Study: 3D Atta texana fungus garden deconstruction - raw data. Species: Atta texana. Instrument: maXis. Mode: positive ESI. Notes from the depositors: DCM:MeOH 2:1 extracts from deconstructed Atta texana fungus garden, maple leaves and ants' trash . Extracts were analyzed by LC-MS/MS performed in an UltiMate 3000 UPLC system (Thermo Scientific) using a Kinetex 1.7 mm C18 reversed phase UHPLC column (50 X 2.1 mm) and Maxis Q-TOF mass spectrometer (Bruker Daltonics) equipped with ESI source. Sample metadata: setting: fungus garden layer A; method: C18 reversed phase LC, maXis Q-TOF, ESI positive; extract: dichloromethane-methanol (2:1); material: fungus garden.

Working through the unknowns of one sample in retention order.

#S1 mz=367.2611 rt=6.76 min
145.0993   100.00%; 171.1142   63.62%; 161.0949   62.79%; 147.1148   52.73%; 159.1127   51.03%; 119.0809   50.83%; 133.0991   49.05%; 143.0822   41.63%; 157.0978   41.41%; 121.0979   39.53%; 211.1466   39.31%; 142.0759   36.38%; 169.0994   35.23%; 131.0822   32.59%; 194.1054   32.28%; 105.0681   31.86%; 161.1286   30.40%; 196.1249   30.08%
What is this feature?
Tentative composition C25H35O2+. A better scan would help confirm this. Some main peaks are unassigned, so the spectrum may be mixed.

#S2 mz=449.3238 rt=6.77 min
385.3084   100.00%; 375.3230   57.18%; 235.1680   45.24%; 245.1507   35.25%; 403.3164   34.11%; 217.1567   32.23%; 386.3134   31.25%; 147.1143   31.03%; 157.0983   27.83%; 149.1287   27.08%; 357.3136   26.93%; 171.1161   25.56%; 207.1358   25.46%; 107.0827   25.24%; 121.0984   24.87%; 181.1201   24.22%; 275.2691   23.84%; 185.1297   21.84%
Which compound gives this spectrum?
Tentative composition C27H45O5+. A better scan would help confirm this. Some main peaks are unassigned, so the spectrum may be mixed.

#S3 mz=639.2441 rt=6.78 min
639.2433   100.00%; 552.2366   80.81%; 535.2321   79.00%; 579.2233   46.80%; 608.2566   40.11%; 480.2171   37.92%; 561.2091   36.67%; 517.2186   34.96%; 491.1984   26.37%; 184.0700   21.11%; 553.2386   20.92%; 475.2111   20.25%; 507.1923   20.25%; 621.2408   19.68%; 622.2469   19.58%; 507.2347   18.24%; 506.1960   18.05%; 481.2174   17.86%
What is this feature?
Tentative composition C35H35N4O8+. Likely class: Tetrapyrroles and derivatives. (p = 0.89).
Peak formulas, by exact mass: 480.2171 C31H30NO4+ | 506.1960 C32H28NO5+ | 507.1923 C31H27N2O5+ | 517.2186 C29H31N3O6+• | 552.2366 C34H34NO6+ (loss of CHN3O2) | 561.2091 C30H31N3O8+• | 579.2233 C33H31N4O6+ (loss of C2H4O2) | 639.2433 precursor

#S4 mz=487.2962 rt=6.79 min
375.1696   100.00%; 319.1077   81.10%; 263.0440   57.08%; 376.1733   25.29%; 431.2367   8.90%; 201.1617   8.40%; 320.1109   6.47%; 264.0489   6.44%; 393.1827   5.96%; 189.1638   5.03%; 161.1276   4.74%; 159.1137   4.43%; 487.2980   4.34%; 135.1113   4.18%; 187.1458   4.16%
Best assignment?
Ion formula C29H44O4P+; adduct and structure open. A better scan would help confirm this.

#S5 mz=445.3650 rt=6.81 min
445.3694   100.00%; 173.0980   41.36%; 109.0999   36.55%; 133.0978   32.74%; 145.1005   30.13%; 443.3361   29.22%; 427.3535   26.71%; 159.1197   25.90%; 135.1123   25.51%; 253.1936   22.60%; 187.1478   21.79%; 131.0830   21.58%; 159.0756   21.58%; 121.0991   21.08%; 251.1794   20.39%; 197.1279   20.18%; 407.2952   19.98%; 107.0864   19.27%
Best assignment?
Tentative composition C29H49O3+. A better scan would help confirm this. Some main peaks are unassigned, so the spectrum may be mixed.

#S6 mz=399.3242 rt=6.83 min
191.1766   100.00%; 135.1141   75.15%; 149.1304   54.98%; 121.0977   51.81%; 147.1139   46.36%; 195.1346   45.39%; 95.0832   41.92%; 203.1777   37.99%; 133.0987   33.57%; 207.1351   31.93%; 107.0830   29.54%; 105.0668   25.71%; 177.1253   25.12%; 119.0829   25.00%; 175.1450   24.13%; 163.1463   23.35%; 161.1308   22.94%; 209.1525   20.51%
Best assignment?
Tentative composition C27H43O2+. A better scan would help confirm this. Some main peaks are unassigned, so the spectrum may be mixed.

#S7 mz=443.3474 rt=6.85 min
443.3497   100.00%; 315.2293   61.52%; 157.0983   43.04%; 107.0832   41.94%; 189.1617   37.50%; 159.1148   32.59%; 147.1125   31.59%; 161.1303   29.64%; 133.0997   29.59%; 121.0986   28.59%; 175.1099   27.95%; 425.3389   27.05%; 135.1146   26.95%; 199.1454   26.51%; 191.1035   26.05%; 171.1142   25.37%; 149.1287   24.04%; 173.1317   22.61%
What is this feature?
Tentative composition C27H48NaO3+. A better scan would help confirm this. (p = 0.75).
Peak formulas, by exact mass: 173.1317 C13H17+ | 175.1099 C10H16NaO+ | 191.1035 C10H16NaO2+ | 315.2293 C19H32NaO2+ | 425.3389 C27H46NaO2+ (loss of H2O) | 443.3497 precursor
Ranked candidates for C27H48O3 [M+Na]+: Cholestane-3,5,6-triol, CC(C)CCCC(C)C1CCC2C3CC(O)C4(O)CC(O)CCC4(C)C3CCC12C (13%) | other (87%)

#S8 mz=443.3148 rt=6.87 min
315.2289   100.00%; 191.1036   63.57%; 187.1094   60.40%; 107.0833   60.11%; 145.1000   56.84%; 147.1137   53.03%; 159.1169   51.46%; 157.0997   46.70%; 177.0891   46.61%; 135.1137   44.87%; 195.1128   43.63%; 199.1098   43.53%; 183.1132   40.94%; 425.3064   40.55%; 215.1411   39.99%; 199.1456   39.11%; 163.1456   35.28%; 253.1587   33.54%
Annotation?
Tentative composition C28H43O4+. Some main peaks are unassigned, so the spectrum may be mixed.
